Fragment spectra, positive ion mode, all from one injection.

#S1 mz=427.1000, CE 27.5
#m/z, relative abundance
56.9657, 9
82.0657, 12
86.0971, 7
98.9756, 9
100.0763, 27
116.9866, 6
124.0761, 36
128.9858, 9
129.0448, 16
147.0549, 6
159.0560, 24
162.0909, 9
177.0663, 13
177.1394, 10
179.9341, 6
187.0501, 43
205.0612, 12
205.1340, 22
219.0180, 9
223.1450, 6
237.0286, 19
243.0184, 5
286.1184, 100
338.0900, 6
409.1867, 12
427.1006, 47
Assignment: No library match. No formula scored well. Low-mass fragments fit 129.0448 C8H5N2+, 124.0761 C7H10NO+, 100.0763 C5H10NO+, 86.0971 C5H12N+, 82.0657 C5H8N+.

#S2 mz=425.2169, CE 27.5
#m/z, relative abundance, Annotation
55.0552, 6, C4H7+
67.0551, 15, C5H7+
69.0707, 5, C5H9+
79.0550, 33, C6H7+
81.0706, 9, C6H9+
91.0549, 16, C7H7+
93.0705, 16, C7H9+
95.0497, 6, C6H7O+
95.0861, 10, C7H11+
97.1019, 4, 
105.0704, 9, C8H9+
107.0496, 100, C7H7O+
107.0860, 14, C8H11+
109.1016, 14, C8H13+
117.0703, 4, C9H9+
119.0859, 17, C9H11+
121.1014, 5, C9H13+
125.0964, 3, 
131.0858, 4, 
133.1013, 5, C10H13+
135.0806, 51, C9H11O+
135.1168, 3, 
137.0961, 9, C9H13O+
145.1016, 5, C11H13+
147.0804, 6, C10H11O+
147.1170, 3, 
165.0912, 4, C10H13O2+
173.1175, 12, C9H17O3+
273.1851, 17, C18H25O2+ (loss of C4H8O6)
291.1955, 20, C18H27O3+ (loss of C4H6O5)
309.2063, 5, C18H29O4+ (loss of C4H4O4)
407.3319, 3, 
Assignment: Tentative composition C22H33O8+.

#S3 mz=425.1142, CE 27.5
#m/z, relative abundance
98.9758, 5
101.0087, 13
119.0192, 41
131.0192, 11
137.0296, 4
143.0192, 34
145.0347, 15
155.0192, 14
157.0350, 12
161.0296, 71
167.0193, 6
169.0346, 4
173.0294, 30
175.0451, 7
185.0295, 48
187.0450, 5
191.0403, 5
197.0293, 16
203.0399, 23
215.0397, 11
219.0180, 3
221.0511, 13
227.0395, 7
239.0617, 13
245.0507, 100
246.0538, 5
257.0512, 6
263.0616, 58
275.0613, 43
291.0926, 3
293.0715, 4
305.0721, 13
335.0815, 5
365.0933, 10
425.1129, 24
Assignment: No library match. No formula scored well. Losses from the precursor: C2H4O2 to 365.0933, C6H10O5 to 263.0616, C6H12O6 to 245.0507, C12H20O10 to 101.0087.

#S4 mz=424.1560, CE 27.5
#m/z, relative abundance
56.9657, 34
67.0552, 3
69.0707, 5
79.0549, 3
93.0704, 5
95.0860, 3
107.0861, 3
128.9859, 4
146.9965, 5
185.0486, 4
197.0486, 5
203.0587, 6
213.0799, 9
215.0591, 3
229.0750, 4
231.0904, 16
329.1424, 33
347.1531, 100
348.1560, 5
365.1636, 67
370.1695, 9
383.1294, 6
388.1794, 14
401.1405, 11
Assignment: Reads as iron adduct ion (FeC15H34N3O5S+).

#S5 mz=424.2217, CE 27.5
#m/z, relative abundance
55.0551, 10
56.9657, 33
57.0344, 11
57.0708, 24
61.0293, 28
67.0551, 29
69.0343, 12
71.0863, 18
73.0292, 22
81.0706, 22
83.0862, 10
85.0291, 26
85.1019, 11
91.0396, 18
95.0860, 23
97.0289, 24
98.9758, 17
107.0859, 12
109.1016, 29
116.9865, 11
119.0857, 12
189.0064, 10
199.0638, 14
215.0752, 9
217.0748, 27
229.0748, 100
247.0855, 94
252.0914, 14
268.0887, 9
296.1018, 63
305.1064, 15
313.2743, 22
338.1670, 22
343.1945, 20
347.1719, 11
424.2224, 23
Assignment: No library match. No formula scored well. Low-mass fragments fit 119.0857 C9H11+, 109.1016 C8H13+, 107.0859 C8H11+, 97.0289 C5H5O2+, 95.0860 C7H11+, 91.0396 C3H7O3+, 85.1019 C6H13+, 83.0862 C6H11+.

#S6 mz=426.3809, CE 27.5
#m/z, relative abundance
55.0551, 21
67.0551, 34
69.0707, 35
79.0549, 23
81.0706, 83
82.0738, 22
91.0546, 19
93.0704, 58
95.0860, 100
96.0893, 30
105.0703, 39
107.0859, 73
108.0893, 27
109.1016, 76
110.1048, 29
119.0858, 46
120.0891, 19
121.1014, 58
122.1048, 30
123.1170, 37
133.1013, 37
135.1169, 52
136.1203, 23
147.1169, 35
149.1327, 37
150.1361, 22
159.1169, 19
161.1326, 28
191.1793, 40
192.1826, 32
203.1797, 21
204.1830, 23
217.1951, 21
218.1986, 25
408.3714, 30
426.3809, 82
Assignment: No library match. No formula scored well. Losses from the precursor: H2O to 408.3714. Low-mass fragments fit 161.1326 C12H17+, 159.1169 C12H15+, 149.1327 C11H17+, 147.1169 C11H15+, 135.1169 C10H15+, 133.1013 C10H13+, 123.1170 C9H15+, 121.1014 C9H13+, 119.0858 C9H11+, 109.1016 C8H13+, 107.0859 C8H11+, 105.0703 C8H9+, 95.0860 C7H11+, 93.0704 C7H9+, 91.0546 C7H7+, 81.0706 C6H9+, 79.0549 C6H7+. Possible markers: 91.0546 (benzyl or tropylium).

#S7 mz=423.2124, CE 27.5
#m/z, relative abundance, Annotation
55.0551, 5, C4H7+
67.0550, 13, C5H7+
69.0706, 5, C5H9+
79.0549, 8, C6H7+
81.0706, 9, C6H9+
86.0970, 5, C5H12N+
91.0549, 8, C7H7+
93.0705, 8, C7H9+
95.0863, 8, C7H11+
97.0653, 4, C6H9O+
105.0703, 9, C8H9+
106.0654, 9, C7H8N+
107.0860, 7, C8H11+
109.1015, 8, C8H13+
117.0574, 5, 
118.0656, 5, C8H8N+
119.0857, 5, C9H11+
121.1016, 4, 
133.1011, 5, C10H13+
139.0390, 16, C7H7O3+
146.0600, 100, C9H8NO+
148.0759, 8, C9H10NO+
160.0755, 7, C10H10NO+
162.0914, 7, C10H12NO+
165.0547, 16, C9H9O3+
176.0707, 5, C10H10NO2+
178.0863, 5, C10H12NO2+
188.0706, 41, C11H10NO2+
216.0656, 59, C12H10NO3+
248.0918, 32, C13H14NO4+ (loss of C8H17NO3)
277.1541, 5, 
321.1809, 92, C17H25N2O4+ (loss of C4H6O3)
363.1914, 5, C19H27N2O5+ (loss of C2H4O2)
379.1885, 6, 
391.1861, 32, 
423.2125, 88, C21H31N2O7+ precursor
Assignment: Ion C21H31N2O7+, likely [M+H]+ of C21H30N2O7; structure open.

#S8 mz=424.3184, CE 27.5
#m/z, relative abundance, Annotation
60.0816, 11, C3H10N+
71.0737, 4, 
86.0971, 27, C5H12N+
98.9847, 3, 
104.1074, 100, C5H14NO+
125.0000, 22, C2H6O4P+
184.0734, 23, C5H15NO4P+
424.3176, 22, C21H47NO5P+ precursor
Assignment: Ion C21H47NO5P+, likely [M+H]+ of C21H46NO5P; structure open. Class: Organonitrogen compounds.

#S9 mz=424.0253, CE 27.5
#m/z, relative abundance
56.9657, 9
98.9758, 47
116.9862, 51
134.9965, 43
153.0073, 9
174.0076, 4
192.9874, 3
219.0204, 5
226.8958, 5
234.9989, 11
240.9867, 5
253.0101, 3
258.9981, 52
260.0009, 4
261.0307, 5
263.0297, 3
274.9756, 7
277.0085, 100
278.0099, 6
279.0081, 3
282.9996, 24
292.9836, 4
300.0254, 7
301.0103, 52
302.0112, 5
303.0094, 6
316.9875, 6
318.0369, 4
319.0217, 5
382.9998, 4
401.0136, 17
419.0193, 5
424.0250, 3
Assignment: Reads as calcium adduct ion (CaC15H16N2O8S+).

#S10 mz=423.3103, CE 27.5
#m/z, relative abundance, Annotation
55.0551, 8, C4H7+
67.0550, 10, C5H7+
69.0707, 11, C5H9+
79.0550, 6, C6H7+
81.0706, 15, C6H9+
83.0862, 5, C6H11+
91.0548, 4, C7H7+
93.0704, 9, C7H9+
95.0861, 16, C7H11+
105.0702, 7, C8H9+
107.0860, 11, C8H11+
109.0652, 9, C7H9O+
109.1015, 9, C8H13+
119.0858, 9, C9H11+
121.1014, 8, C9H13+
123.0807, 46, C8H11O+
131.0856, 4, C10H11+
133.1014, 5, C10H13+
135.0807, 7, C9H11O+
135.1166, 5, C10H15+
137.0963, 3, C9H13O+
145.1011, 5, C11H13+
147.1172, 4, C11H15+
149.1327, 3, C11H17+
159.1168, 5, C12H15+
161.1330, 3, C12H17+
173.1326, 3, C13H17+
177.1272, 4, C12H17O+
179.1432, 16, C12H19O+
275.2008, 4, C18H27O2+ (loss of C7H16O3)
293.2116, 3, C18H29O3+ (loss of C7H14O2)
303.2668, 4, 
331.2628, 29, 
349.2733, 8, 
367.2484, 3, C21H35O5+ (loss of C4H8)
423.3108, 100, C25H43O5+ precursor
Assignment: Ion C25H43O5+, likely [M+H]+ of C25H42O5; structure open.
Possible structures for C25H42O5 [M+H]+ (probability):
- CCCCCc1oc(C=CCCCCCCCCC(=O)OCC(O)CO)c(C)c1C (in silico), p=0.16
- not listed, p=0.84

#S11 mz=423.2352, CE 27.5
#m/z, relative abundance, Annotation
55.0552, 2, C4H7+
67.0552, 2, C5H7+
69.0342, 1, C4H5O+
69.0706, 2, C5H9+
79.0551, 2, C6H7+
81.0707, 4, C6H9+
83.0499, 1, C5H7O+
83.0863, 1, C6H11+
85.0289, 1, C4H5O2+
91.0551, 2, C7H7+
93.0704, 2, C7H9+
95.0497, 1, C6H7O+
95.0861, 4, C7H11+
97.0654, 4, C6H9O+
100.1128, 1, 
105.0705, 2, C8H9+
107.0496, 1, C7H7O+
107.0860, 3, C8H11+
109.1017, 2, C8H13+
119.0857, 2, C9H11+
121.1011, 2, C9H13+
131.0859, 2, C10H11+
133.1012, 2, C10H13+
135.0440, 1, C8H7O2+
135.1171, 1, C10H15+
143.0854, 1, C11H11+
145.1015, 2, C11H13+
147.1172, 1, C11H15+
157.1011, 1, C12H13+
159.1175, 2, C12H15+
161.1329, 1, C12H17+
175.1488, 1, C13H19+
182.1542, 1, 
321.1452, 1, 
405.3114, 1, 
423.2357, 100, C21H36NaO7+ precursor
Assignment: Tentative composition C21H36NaO7+. The call may need more than this one scan.

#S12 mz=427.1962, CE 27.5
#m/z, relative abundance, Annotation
53.0396, 13, C4H5+
55.0188, 15, C3H3O+
55.0551, 14, C4H7+
57.0344, 19, C3H5O+
67.0550, 26, C5H7+
69.0343, 47, C4H5O+
69.0707, 10, C5H9+
71.0500, 16, C4H7O+
79.0550, 23, C6H7+
81.0342, 95, C5H5O+
81.0706, 26, C6H9+
83.0498, 32, C5H7O+
83.0862, 11, C6H11+
85.0290, 17, C4H5O2+
91.0548, 11, C7H7+
93.0705, 34, C7H9+
95.0859, 20, C7H11+
97.0289, 39, C5H5O2+
97.0653, 9, C6H9O+
99.0445, 18, C5H7O2+
107.0860, 20, C8H11+
109.0288, 21, C6H5O2+
109.1015, 12, C8H13+
111.0445, 20, C6H7O2+
119.0856, 11, C9H11+
121.1014, 14, C9H13+
127.0391, 25, C6H7O3+
135.1169, 28, C10H15+
145.1009, 13, C11H13+
153.1273, 26, C10H17O+
163.1117, 25, C11H15O+
181.1224, 24, C11H17O2+
209.1169, 12, C12H17O3+
227.1276, 43, C12H19O4+
353.1588, 15, 
427.1964, 100, C21H31O9+ precursor
Assignment: Tentative composition C21H31O9+.

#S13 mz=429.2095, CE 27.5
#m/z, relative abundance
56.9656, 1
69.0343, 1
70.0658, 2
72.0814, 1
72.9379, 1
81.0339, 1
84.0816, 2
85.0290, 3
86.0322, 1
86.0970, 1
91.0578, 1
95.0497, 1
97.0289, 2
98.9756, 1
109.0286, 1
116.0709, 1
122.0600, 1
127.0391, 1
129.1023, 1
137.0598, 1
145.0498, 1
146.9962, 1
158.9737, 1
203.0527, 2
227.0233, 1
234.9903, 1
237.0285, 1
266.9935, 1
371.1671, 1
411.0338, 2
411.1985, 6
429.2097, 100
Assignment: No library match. No formula scored well. Low-mass fragments fit 145.0498 C6H9O4+, 129.1023 C6H13N2O+, 127.0391 C6H7O3+, 122.0600 C7H8NO+, 116.0709 C5H10NO2+, 109.0286 C6H5O2+, 97.0289 C5H5O2+, 95.0497 C6H7O+, 86.0970 C5H12N+, 85.0290 C4H5O2+, 81.0339 C5H5O+, 72.0814 C4H10N+. Possible markers: 86.0970 (leucine or isoleucine immonium).

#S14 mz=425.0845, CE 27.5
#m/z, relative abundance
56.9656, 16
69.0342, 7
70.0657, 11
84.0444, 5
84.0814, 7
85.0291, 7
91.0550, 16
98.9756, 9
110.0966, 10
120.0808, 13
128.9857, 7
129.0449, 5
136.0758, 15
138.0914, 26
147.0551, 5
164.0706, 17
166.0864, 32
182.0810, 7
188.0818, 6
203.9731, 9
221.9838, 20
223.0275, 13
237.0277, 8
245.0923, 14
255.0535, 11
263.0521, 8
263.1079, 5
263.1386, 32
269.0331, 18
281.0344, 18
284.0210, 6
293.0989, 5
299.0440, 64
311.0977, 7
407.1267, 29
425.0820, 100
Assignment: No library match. No formula scored well. Low-mass fragments fit 138.0914 C8H12NO+, 136.0758 C8H10NO+, 129.0449 C8H5N2+, 120.0808 C8H10N+, 110.0966 C7H12N+, 84.0814 C5H10N+, 84.0444 C4H6NO+, 70.0657 C4H8N+, 69.0342 C4H5O+. Possible markers: 136.0758 (tyrosine immonium), 120.0808 (phenylalanine immonium), 70.0657 (proline immonium).

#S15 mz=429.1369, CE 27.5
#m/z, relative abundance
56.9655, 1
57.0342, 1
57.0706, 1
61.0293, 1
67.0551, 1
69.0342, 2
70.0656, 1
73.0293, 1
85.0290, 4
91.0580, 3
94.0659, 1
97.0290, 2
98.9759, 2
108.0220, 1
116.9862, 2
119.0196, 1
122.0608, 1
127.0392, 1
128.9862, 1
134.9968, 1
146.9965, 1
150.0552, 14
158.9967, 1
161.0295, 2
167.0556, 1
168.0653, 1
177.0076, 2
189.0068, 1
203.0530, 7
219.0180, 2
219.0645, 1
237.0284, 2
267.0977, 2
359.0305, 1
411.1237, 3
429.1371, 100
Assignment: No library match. No formula scored well. Low-mass fragments fit 127.0392 C6H7O3+, 122.0608 C7H8NO+, 97.0290 C5H5O2+, 85.0290 C4H5O2+, 70.0656 C4H8N+.

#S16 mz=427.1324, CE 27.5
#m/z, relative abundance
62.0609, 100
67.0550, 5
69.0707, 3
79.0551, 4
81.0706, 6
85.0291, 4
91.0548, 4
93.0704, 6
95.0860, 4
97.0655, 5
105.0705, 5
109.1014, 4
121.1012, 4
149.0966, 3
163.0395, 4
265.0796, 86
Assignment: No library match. No formula scored well. Losses from the precursor: C6H10O5 to 265.0796. Low-mass fragments fit 105.0705 C8H9+, 97.0655 C6H9O+, 93.0704 C7H9+, 81.0706 C6H9+.

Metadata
Study organism: Hydrangea macrophylla
MS platform: Q Exactive
Data set: Reference metabolome of Hydrangea macrophylla, several tissues, redundant spectra removed
